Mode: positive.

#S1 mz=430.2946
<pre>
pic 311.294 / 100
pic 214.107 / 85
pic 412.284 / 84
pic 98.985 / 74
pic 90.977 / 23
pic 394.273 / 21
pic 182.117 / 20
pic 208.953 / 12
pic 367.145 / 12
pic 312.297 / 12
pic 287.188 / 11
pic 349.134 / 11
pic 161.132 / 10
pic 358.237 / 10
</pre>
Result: Composition C26H40NO4+; not identified further. tR 378 s.

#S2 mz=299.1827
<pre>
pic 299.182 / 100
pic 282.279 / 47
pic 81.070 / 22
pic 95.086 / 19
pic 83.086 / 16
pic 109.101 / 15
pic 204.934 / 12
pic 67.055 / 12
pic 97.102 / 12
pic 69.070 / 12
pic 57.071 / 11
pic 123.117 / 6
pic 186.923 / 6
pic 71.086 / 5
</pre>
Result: Fragments with one fitting formula: 123.117 C9H15+, 109.101 C8H13+, 97.102 C7H13+, 95.086 C7H11+, 83.086 C6H11+, 81.070 C6H9+, 71.086 C5H11+, 69.070 C5H9+, 67.055 C5H7+, 57.071 C4H9+. tR 378 s.

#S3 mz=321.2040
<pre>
pic 321.204 / 100 <precursor>
pic 81.070 / 7 <C6H9+>
pic 303.233 / 7
pic 303.141 / 6
pic 149.133 / 6 <C11H17+>
pic 95.086 / 5 <C7H11+>
pic 97.065 / 4 <C6H9O+>
pic 80.948 / 4
pic 109.101 / 4 <C8H13+>
pic 57.071 / 4 <C4H9+>
pic 188.075 / 3
pic 149.024 / 3
pic 299.152 / 3
pic 204.783 / 3
</pre>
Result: Best ion formula, uncertain: C17H30NaO4+. This ion alone may not settle the call. Confidence 0.69. tR 378 s.

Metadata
Mass spectrometer: Q Exactive
Preparation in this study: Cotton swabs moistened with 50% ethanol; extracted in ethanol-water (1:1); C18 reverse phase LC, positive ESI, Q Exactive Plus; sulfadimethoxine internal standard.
Method: C18 positive ESI Q Exactive Plus
Run type: standard
Data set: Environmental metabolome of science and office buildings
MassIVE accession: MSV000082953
